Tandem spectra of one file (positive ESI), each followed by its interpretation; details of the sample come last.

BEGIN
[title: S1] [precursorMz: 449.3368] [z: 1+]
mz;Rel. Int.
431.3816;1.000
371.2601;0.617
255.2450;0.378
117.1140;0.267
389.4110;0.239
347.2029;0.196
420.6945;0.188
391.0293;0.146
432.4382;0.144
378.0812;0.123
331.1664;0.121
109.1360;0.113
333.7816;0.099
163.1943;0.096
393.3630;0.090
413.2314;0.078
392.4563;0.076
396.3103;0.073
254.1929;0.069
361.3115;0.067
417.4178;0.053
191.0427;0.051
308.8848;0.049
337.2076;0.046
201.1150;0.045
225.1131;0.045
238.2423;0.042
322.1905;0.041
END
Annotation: Tentative composition C26H45N2O4+. Much of the strong signal is not assigned to this ion. Elutes at 2139 s.

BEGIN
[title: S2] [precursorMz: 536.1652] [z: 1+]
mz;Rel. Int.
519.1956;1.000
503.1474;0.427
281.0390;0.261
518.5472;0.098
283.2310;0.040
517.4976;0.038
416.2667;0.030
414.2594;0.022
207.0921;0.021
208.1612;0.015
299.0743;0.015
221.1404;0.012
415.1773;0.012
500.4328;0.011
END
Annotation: Reads as siloxane background ion. A better scan would help confirm this. Elutes at 2156 s.

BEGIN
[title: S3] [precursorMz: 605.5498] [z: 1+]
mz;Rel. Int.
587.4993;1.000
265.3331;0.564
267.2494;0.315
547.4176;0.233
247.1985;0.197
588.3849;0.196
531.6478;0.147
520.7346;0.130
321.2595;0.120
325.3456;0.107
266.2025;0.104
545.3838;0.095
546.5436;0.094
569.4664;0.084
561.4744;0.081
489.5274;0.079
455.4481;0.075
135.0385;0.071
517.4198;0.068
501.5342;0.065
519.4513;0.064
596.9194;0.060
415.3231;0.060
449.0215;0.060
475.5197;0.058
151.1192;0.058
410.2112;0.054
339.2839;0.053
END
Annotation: Tentative composition C39H73O4+. Much of the strong signal is not assigned to this ion. Elutes at 2138 s.

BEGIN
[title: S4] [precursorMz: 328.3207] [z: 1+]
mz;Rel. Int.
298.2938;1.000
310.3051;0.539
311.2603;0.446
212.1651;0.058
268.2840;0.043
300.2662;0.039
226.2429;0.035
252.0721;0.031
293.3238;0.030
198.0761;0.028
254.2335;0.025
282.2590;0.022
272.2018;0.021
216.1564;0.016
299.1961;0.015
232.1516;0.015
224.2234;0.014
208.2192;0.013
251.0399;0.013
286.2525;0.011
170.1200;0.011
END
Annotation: Tentative composition C20H42NO2+. Much of the strong signal is not assigned to this ion. Elutes at 2135 s.

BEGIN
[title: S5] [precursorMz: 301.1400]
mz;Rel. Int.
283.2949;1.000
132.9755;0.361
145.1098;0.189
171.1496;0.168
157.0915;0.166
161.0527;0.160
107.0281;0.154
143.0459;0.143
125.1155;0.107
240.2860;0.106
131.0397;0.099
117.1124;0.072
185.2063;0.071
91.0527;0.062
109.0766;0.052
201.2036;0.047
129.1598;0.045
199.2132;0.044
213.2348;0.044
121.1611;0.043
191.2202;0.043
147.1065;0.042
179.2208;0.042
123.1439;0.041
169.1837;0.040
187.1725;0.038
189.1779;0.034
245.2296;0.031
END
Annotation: Tentative composition C16H22NaO4+. A better scan would help confirm this. Much of the strong signal is not assigned to this ion. Elutes at 2150 s.

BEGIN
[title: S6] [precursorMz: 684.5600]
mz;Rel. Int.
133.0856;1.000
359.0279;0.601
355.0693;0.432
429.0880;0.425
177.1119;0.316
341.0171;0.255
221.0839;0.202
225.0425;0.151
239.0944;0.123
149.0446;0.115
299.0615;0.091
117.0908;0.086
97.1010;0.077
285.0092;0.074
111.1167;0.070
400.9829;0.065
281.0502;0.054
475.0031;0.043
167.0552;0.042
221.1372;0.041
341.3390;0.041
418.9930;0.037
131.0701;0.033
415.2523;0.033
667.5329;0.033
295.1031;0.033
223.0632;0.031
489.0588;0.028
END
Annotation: Reads as siloxane background ion. Elutes at 2148 s.

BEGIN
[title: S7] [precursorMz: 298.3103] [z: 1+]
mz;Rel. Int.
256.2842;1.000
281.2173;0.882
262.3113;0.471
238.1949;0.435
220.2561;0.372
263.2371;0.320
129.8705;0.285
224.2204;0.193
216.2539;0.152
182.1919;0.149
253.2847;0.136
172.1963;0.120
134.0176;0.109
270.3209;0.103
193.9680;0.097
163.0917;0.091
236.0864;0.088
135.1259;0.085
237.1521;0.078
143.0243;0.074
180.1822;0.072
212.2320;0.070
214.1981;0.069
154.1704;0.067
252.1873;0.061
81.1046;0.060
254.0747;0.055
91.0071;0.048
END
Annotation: Tentative composition C19H40NO+. Elutes at 2142 s.

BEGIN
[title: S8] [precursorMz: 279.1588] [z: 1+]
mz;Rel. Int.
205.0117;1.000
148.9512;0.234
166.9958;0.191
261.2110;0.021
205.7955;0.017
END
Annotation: Tentative composition C16H23O4+. Much of the strong signal is not assigned to this ion. Elutes at 2140 s.

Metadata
Sample origin: Homo sapiens
MS platform: LTQ Orbitrap Velos
Extract: MPLEx chloroform/methanol, lipid phase
Treatment: icMERS-CoV infection
Method: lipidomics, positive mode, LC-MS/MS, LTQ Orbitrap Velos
Material: primary human airway epithelial cells
Time: 0 h
Project: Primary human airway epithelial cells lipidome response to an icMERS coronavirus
